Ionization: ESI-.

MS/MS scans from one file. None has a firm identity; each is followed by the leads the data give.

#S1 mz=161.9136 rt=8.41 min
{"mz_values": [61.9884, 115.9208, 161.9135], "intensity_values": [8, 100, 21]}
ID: Reads as inorganic or metal-containing ion. A better scan would help confirm this.

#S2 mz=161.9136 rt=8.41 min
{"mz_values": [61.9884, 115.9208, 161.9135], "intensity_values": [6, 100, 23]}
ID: Reads as inorganic or metal-containing ion. A better scan would help confirm this.

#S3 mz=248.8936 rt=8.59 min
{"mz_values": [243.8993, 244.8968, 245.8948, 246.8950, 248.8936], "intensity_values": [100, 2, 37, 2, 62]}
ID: Reads as inorganic or metal-containing ion.

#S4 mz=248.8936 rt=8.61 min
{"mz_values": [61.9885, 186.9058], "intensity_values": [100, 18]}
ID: Reads as inorganic or metal-containing ion.

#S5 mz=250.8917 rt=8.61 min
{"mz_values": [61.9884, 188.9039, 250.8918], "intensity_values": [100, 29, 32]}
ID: Reads as inorganic or metal-containing ion.

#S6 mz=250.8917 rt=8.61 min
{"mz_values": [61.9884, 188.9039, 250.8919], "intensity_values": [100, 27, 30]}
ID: Reads as inorganic or metal-containing ion.

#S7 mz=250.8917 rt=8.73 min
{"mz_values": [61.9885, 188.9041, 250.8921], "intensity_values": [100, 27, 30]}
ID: Reads as inorganic or metal-containing ion.

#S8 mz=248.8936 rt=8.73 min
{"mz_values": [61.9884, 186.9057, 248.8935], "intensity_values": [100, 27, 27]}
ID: Reads as inorganic or metal-containing ion.

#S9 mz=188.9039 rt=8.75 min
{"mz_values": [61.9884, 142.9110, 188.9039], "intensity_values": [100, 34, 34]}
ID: Reads as inorganic or metal-containing ion.

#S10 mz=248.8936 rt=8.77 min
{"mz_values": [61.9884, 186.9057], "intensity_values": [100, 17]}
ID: Reads as inorganic or metal-containing ion.

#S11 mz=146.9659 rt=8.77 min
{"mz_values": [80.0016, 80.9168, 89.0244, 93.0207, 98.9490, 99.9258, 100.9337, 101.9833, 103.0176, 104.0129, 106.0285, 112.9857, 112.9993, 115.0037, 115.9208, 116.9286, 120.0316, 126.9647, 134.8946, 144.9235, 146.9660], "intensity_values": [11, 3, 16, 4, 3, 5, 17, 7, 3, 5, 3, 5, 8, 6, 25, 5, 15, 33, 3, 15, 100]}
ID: Not annotated.

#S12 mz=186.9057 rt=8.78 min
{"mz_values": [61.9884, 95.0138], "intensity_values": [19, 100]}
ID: Reads as inorganic or metal-containing ion. A better scan would help confirm this.

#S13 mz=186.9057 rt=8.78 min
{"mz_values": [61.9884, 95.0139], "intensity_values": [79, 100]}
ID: Reads as inorganic or metal-containing ion. A better scan would help confirm this.

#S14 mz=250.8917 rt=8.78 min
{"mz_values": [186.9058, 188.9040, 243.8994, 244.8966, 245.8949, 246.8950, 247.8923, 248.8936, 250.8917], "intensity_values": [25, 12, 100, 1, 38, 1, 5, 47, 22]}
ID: Reads as inorganic or metal-containing ion.

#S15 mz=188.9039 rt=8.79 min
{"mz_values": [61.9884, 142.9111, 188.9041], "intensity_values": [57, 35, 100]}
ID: Reads as inorganic or metal-containing ion.

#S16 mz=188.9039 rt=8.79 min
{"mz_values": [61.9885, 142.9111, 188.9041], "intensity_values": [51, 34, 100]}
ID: Reads as inorganic or metal-containing ion.

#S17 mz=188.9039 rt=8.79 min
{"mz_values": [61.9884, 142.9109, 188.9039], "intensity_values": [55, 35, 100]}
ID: Reads as inorganic or metal-containing ion.

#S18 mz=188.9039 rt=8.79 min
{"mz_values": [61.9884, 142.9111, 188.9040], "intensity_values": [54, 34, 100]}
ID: Reads as inorganic or metal-containing ion.

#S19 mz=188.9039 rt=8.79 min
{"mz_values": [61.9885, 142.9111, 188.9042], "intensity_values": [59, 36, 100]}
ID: Reads as inorganic or metal-containing ion.
